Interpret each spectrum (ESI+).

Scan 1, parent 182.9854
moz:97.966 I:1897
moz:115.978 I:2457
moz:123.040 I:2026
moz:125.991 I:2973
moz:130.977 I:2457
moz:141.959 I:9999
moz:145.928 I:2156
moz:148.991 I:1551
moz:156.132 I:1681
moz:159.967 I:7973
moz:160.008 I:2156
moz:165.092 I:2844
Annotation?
Reads as inorganic or metal-containing ion. This scan alone may not settle the call. Elutes at 1.1 min.

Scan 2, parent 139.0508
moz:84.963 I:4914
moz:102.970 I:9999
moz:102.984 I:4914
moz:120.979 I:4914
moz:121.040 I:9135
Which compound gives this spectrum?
Ion formula C6H7N2O2+; adduct and structure open. This scan alone may not settle the call. Elutes at 1.2 min.

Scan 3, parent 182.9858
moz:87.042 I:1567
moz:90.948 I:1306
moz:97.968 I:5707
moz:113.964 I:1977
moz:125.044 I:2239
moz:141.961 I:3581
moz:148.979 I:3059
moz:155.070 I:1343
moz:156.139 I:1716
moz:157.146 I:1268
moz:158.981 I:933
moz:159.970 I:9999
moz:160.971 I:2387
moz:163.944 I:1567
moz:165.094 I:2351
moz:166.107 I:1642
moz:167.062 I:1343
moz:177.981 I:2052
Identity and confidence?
Reads as inorganic or metal-containing ion. This scan alone may not settle the call. Elutes at 1.3 min.

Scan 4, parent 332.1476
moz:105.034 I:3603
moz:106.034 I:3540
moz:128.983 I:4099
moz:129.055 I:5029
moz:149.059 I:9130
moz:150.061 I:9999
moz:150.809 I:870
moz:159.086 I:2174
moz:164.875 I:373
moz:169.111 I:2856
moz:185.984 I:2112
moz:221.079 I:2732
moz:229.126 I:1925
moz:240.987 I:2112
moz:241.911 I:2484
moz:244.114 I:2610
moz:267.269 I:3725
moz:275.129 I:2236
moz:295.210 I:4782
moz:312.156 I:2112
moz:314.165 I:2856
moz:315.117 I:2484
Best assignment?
Ion formula probably C18H22NO5+. This scan alone may not settle the call. Elutes at 1.3 min.

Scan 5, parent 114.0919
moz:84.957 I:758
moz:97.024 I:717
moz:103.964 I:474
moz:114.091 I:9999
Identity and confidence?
Ion formula probably C6H12NO+. This scan alone may not settle the call. Elutes at 1.4 min.

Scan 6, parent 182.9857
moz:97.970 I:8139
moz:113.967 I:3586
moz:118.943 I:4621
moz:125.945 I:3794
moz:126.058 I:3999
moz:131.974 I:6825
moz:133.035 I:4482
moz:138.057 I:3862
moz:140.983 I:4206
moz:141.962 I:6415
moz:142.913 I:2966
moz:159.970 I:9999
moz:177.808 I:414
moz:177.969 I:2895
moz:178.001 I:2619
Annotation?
Reads as inorganic or metal-containing ion. This scan alone may not settle the call. Elutes at 1.4 min.

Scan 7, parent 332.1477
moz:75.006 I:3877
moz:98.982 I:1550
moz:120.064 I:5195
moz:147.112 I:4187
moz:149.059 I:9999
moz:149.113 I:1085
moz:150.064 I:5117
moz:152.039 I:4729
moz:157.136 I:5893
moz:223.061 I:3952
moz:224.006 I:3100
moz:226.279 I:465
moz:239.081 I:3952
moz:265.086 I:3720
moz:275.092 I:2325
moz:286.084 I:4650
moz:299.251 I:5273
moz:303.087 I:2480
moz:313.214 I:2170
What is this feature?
Ion formula C18H22NO5+; adduct and structure open. This scan alone may not settle the call. Much of the strong signal is not assigned to this ion. Elutes at 1.4 min.

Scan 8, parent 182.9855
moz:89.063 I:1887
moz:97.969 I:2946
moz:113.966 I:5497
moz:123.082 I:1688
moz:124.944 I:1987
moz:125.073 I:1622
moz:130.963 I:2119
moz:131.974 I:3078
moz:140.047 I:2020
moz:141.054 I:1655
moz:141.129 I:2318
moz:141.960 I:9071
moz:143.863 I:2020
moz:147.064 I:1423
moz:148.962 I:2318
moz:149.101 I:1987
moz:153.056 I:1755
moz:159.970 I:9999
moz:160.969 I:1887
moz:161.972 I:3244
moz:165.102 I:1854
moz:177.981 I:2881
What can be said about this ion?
Reads as inorganic or metal-containing ion. This scan alone may not settle the call. Elutes at 1.5 min.

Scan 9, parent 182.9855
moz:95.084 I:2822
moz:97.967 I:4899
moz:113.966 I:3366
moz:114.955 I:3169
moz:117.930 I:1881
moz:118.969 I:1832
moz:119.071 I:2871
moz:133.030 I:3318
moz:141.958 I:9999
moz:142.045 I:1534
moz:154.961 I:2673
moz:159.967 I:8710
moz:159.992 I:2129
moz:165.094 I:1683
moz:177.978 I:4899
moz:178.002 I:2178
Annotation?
Reads as inorganic or metal-containing ion. This scan alone may not settle the call. Elutes at 1.5 min.

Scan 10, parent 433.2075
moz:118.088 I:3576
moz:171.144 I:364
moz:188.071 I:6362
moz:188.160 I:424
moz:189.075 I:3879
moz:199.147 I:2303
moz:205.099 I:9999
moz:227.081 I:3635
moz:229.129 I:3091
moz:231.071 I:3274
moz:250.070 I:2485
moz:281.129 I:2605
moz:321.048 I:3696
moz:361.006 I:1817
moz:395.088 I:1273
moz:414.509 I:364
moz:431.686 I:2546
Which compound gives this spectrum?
Ranked ion formulas (unconfirmed): C21H29N4O6+ (65% of fragment height). Elutes at 1.6 min.

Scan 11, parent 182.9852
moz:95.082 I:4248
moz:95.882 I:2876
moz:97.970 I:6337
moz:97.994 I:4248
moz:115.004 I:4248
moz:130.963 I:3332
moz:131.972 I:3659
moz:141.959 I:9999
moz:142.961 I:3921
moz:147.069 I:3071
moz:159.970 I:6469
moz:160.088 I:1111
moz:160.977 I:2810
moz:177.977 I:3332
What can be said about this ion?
Reads as inorganic or metal-containing ion. This scan alone may not settle the call. Elutes at 1.6 min.

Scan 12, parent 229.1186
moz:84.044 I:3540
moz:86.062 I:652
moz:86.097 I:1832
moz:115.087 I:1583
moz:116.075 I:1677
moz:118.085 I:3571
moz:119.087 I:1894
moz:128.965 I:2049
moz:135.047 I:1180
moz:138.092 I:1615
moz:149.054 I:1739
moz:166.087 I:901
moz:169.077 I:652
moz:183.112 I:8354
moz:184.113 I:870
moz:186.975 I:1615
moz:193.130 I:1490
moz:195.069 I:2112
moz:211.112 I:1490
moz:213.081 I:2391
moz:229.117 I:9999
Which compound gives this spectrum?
[M+H]+ of C10H16N2O4; a weak lead is Pyroglutamylvaline, CC(C)C(NC(=O)C1CCC(=O)N1)C(=O)O or something close to it. Likely class: Carboxylic acids and derivatives. Elutes at 1.6 min.
Structure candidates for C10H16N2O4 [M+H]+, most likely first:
- Pyroglutamylvaline, CC(C)C(NC(=O)C1CCC(=O)N1)C(=O)O: 57%
- something else: 43%
Peak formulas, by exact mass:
- 84.044 C4H6NO+
- 86.097 C5H12N+
- 115.087 C5H11N2O+
- 118.085 C5H12NO2+
- 138.092 C8H12NO+ loss of C2H5NO3
- 149.054 C4H9N2O4+ loss of C6H8
- 166.087 C9H12NO2+ loss of CH5NO2
- 183.112 C9H15N2O2+ loss of CH2O2
- 229.117 C10H17N2O4+ (precursor)

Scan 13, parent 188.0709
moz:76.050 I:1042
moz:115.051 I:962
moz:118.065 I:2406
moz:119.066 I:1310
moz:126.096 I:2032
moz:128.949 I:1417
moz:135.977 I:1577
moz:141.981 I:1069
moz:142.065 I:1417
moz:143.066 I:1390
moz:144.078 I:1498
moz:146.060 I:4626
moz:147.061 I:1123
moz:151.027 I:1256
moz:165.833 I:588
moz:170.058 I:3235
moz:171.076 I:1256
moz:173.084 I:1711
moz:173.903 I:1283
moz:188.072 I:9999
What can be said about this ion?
Ion formula C11H10NO2+; adduct and structure open. Elutes at 1.6 min.

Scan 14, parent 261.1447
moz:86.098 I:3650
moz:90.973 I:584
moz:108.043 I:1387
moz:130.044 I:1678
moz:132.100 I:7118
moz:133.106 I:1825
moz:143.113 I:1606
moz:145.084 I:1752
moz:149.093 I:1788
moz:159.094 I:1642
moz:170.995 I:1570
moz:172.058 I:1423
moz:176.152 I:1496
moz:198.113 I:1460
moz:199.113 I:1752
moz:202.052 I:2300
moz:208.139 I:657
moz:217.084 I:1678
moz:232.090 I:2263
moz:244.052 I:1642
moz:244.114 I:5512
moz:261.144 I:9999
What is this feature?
C11H21N2O5+; most likely C11H20N2O5 as [M+H]+. No structure assigned. Elutes at 1.7 min.

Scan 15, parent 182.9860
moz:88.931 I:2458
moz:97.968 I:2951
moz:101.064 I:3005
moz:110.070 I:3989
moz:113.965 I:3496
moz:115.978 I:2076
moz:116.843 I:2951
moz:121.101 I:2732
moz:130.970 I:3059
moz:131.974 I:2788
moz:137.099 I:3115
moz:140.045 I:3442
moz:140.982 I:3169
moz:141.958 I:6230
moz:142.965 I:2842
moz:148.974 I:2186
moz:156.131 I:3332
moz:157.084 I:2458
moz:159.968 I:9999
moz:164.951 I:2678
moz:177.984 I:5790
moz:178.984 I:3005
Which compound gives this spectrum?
Reads as inorganic or metal-containing ion. This scan alone may not settle the call. Elutes at 1.7 min.

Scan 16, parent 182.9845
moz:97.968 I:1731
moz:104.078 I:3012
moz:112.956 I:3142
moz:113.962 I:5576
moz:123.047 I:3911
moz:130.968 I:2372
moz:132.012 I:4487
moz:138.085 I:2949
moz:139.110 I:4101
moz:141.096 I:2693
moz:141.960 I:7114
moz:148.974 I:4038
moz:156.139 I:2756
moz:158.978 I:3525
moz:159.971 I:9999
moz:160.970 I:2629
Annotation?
Reads as inorganic or metal-containing ion. This scan alone may not settle the call. Elutes at 1.7 min.

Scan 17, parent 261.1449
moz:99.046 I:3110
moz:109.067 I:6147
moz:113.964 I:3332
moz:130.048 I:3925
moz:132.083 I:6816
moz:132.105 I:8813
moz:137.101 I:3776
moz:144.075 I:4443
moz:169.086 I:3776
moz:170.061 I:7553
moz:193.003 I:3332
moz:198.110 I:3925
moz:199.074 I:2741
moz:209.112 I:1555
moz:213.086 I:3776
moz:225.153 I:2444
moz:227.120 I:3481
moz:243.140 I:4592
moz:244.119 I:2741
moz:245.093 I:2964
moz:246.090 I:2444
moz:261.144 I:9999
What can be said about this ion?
Ion formula C11H21N2O5+; adduct and structure open. This scan alone may not settle the call. Much of the strong signal is not assigned to this ion. Elutes at 1.8 min.

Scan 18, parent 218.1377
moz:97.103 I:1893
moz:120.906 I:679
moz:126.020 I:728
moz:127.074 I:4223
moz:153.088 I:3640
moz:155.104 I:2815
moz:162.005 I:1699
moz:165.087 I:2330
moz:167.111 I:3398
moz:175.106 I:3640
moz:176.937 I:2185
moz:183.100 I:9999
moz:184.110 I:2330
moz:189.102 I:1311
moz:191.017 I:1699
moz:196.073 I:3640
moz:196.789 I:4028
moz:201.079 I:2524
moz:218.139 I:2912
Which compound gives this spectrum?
Ion formula C10H20NO4+; adduct and structure open. This scan alone may not settle the call. Much of the strong signal is not assigned to this ion. Elutes at 2.0 min.

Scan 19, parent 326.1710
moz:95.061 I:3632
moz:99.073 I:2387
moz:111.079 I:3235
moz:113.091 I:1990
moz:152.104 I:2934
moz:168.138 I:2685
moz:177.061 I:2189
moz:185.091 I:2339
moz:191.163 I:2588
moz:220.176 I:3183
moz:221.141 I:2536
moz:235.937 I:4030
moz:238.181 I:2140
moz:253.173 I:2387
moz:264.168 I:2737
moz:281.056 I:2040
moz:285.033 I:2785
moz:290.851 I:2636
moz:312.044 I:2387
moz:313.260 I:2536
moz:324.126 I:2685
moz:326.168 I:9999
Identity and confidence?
Ion formula probably C15H24N3O5+. This scan alone may not settle the call. Elutes at 2.1 min.

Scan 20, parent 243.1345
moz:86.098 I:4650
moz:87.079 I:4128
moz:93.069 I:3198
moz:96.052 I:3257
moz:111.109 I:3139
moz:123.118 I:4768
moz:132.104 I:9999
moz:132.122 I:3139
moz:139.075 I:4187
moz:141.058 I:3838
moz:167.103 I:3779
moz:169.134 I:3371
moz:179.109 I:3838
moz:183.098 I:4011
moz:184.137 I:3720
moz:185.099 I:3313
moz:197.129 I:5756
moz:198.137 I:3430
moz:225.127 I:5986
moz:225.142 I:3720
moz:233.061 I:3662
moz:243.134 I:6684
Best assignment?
Ion formula probably C11H19N2O4+. Elutes at 2.3 min.

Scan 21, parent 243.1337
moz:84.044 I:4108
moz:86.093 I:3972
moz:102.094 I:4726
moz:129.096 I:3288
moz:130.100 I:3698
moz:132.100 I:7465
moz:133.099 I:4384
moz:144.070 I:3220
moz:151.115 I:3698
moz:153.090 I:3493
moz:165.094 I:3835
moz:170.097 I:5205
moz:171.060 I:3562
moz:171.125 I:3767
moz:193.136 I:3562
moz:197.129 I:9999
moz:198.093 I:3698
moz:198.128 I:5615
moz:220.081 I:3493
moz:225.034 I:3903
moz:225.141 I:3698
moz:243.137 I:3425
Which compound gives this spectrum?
Ion formula probably C11H19N2O4+. Much of the strong signal is not assigned to this ion. Elutes at 2.4 min.

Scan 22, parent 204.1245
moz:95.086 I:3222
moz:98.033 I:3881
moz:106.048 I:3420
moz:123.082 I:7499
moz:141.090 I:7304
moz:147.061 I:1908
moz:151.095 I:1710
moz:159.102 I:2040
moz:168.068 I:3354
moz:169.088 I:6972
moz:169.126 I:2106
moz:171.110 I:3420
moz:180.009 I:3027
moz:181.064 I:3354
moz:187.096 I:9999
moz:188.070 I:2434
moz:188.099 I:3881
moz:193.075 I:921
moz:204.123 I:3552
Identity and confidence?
Ion formula C9H18NO4+; adduct and structure open. This scan alone may not settle the call. Elutes at 2.5 min.

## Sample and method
Source: Homo sapiens
Mass spectrometer: maXis
Clinical group: healthy
Method: C18 positive ESI, maXis Q-TOF
Material: skin swab, Arm
Time: week 9
Treatment: personal products resumed
Title: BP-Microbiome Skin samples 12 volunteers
